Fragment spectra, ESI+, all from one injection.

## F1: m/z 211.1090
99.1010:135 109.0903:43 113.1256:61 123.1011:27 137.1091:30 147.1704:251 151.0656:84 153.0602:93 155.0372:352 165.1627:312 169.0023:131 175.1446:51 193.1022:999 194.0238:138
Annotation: Best ion formula, uncertain: C8H20O4P+. Much of the strong signal is not assigned to this ion. Elutes at 12.1 min.

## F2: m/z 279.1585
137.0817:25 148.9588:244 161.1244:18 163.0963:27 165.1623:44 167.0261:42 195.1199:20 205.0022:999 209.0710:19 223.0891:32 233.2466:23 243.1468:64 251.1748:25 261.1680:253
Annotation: Ion formula C16H23O4+; adduct and structure open. This scan alone may not settle the call. Much of the strong signal is not assigned to this ion. Elutes at 12.2 min.

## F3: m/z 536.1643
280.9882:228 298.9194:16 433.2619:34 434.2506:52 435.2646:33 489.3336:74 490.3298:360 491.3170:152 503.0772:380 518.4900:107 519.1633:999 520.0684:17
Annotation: Reads as siloxane background ion. This scan alone may not settle the call. Elutes at 12.3 min.

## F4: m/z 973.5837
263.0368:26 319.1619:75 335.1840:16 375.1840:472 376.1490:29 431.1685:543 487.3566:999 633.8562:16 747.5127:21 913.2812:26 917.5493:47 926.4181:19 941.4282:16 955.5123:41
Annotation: Ion C58H87O8P2+, likely [2M+H]+ of C29H43O4P; structure open. This ion alone may not settle the call. Elutes at 12.3 min.

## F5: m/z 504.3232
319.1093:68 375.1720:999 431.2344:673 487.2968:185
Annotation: Precursor loses NH3 to 487.2968. Fragments: 431.2344 C25H36O4P+, 375.1720 C21H28O4P+. Best ion formula, uncertain: C29H47NO4P+. Elutes at 12.4 min.
Possible structures for C29H43O4P [M+NH4]+ (probability): CC(C)(C)c1cc2c(c(C(C)(C)C)c1)OP(=O)(O)Oc1c(cc(C(C)(C)C)cc1C(C)(C)C)C2 0.46; none of these 0.54

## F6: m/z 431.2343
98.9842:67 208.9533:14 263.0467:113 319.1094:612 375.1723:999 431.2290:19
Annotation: Precursor loses C4H8 to 375.1723. Candidate ion formulas, none certain: C25H36O4P+ 0.18. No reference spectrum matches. Elutes at 12.5 min.

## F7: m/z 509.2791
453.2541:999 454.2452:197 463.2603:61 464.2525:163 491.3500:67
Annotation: Ion C29H43NaO4P+, likely [M+Na]+ of C29H43O4P; structure open. This ion alone may not settle the call. Elutes at 12.8 min.

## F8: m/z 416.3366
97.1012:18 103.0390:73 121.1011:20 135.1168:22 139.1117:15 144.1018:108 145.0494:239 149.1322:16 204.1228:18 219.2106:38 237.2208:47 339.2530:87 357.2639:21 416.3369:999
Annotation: Fragment formulas: 339.2530 C20H35O4+, 237.2208 C16H29O+, 219.2106 C16H27+, 145.0494 C6H9O4+, 144.1018 C7H14NO2+, 103.0390 C4H7O3+. Probably CAR 16:0;O, C23H45NO5, as [M+H]+. Elutes at 12.9 min.

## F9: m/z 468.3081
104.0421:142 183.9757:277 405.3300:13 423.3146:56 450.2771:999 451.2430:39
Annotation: Ion formula C22H47NO7P+; adduct and structure open. This scan alone may not settle the call. Elutes at 13.0 min.

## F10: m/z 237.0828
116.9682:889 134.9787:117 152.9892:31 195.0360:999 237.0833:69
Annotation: Probably not a sample metabolite as such: calcium adduct ion, CaC8H21O3S+. Elutes at 13.0 min.

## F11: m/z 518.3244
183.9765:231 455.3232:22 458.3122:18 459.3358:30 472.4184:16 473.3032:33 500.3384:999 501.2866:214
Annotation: Best ion formula, uncertain: C26H49NO7P+. This scan alone may not settle the call. Much of the strong signal is not assigned to this ion. Elutes at 13.1 min.

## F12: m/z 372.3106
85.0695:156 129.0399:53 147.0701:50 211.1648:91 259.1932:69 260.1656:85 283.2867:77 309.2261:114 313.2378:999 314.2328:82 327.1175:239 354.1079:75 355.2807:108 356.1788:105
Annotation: Precursor loses C3H9N to 313.2378. Main product ions: 314.2328 C17H32NO4+, 313.2378 C18H33O4+. Best ion formula, uncertain: C21H42NO4+. Elutes at 13.1 min.

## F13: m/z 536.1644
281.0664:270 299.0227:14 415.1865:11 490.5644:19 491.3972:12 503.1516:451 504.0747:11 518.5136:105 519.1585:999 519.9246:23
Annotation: Reads as siloxane background ion. This scan alone may not settle the call. Elutes at 13.3 min.

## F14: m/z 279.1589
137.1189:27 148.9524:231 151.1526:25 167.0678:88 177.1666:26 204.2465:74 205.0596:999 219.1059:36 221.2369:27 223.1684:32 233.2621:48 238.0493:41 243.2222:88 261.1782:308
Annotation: Ion formula C16H23O4+; adduct and structure open. This scan alone may not settle the call. Much of the strong signal is not assigned to this ion. Elutes at 13.5 min.

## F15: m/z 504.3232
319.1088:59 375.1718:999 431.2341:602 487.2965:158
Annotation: Precursor loses NH3 to 487.2965. Assigned ions: 487.2965 C29H44O4P+, 431.2341 C25H36O4P+, 375.1718 C21H28O4P+, 319.1088 C17H20O4P+. Best ion formula, uncertain: C29H47NO4P+. Elutes at 13.6 min.
Possible structures for C29H43O4P [M+NH4]+ (probability): CC(C)(C)c1cc2c(c(C(C)(C)C)c1)OP(=O)(O)Oc1c(cc(C(C)(C)C)cc1C(C)(C)C)C2 0.46; none of these 0.54

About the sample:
Organism: Mus musculus
MS platform: LTQ Orbitrap Velos Pro
Run details: method: lipidomics LC-MS/MS positive mode, LTQ Orbitrap Velos Pro; time: 1 days; material: lung; treatment: mock inoculation (PBS)
Title: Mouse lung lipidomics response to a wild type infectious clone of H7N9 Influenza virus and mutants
